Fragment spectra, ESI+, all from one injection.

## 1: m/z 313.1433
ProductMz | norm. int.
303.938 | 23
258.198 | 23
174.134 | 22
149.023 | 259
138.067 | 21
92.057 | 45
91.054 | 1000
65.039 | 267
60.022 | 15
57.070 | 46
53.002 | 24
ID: Likely Benzyl butyl phthalate, CCCCOC(=O)c1ccccc1C(=O)OCc1ccccc1 or a close isomer (C19H20O4, [M+H]+). Confidence 0.83. RT = 13.0 min.
Peak formulas, by exact mass: 57.070 = C4H9+ | 65.039 = C5H5+ | 91.054 = C7H7+ | 149.023 = C8H5O3+
Structure candidates for C19H20O4 [M+H]+, most likely first: 0.83 Benzyl butyl phthalate, CCCCOC(=O)c1ccccc1C(=O)OCc1ccccc1 | 0.17 something else

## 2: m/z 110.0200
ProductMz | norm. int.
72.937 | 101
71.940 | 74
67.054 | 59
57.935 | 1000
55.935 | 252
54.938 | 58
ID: Likely inorganic or metal-containing ion. Confidence 0.80. RT = 13.0 min

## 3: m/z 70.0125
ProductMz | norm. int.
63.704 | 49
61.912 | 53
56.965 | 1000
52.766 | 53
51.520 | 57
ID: Likely inorganic or metal-containing ion. A better scan would help confirm this. Confidence 0.78. RT = 13.1 min

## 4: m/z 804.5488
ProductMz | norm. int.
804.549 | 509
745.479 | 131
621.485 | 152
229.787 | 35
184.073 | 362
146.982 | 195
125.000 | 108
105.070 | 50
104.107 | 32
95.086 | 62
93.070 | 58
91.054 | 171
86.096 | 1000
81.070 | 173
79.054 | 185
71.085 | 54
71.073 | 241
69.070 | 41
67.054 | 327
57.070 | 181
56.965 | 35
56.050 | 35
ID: Mass differences fit C3H9N to 745.479. Low-mass fragments fit 95.086 C7H11+, 93.070 C7H9+, 91.054 C7H7+, 86.096 C5H12N+, 81.070 C6H9+, 79.054 C6H7+, 71.085 C5H11+, 67.054 C5H7+, 57.070 C4H9+. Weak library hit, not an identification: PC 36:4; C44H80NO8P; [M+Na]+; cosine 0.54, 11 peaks. RT = 13.1 min

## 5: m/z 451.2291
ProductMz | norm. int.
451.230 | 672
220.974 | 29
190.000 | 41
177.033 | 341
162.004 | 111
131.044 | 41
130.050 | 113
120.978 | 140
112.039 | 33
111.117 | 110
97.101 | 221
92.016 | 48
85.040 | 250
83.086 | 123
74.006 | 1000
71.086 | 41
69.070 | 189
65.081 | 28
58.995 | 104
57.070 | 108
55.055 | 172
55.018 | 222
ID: Low-mass fragments fit 130.050 C5H8NO3+, 111.117 C8H15+, 97.101 C7H13+, 85.040 C3H5N2O+, 83.086 C6H11+, 69.070 C5H9+, 57.070 C4H9+, 55.055 C4H7+, 55.018 C3H3O+. RT = 13.1 min

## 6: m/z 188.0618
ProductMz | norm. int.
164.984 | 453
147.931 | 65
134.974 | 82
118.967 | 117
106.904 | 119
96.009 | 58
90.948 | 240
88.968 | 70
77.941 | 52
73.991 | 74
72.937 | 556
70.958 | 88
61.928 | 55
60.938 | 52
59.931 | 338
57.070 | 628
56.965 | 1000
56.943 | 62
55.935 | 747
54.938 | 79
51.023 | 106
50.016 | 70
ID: Not annotated. RT = 13.1 min

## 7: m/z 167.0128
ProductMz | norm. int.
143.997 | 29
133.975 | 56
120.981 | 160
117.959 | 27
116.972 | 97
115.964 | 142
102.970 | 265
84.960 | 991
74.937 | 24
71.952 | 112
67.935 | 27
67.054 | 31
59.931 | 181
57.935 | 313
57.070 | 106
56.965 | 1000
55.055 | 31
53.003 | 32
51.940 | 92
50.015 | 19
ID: Likely inorganic or metal-containing ion. Confidence 0.80. RT = 13.1 min

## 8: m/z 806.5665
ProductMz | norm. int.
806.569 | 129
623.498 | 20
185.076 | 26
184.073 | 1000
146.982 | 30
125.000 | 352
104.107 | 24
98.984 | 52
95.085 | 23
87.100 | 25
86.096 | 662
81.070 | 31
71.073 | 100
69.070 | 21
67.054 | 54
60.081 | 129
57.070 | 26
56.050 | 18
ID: Probably PC 38:6, C46H80NO8P, as [M+H]+. Confidence 0.81. RT = 13.1 min.
Peak formulas, by exact mass: 60.081 = C3H10N+ | 67.054 = C5H7+ | 86.096 = C5H12N+ | 98.984 = H4O4P+ | 125.000 = C2H6O4P+ | 184.073 = C5H15NO4P+ | 806.569 = C46H81NO8P+ precursor

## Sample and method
Source: Homo sapiens
Instrument: Q Exactive
Material: plasma
Clinical group: first episode psychosis
Title: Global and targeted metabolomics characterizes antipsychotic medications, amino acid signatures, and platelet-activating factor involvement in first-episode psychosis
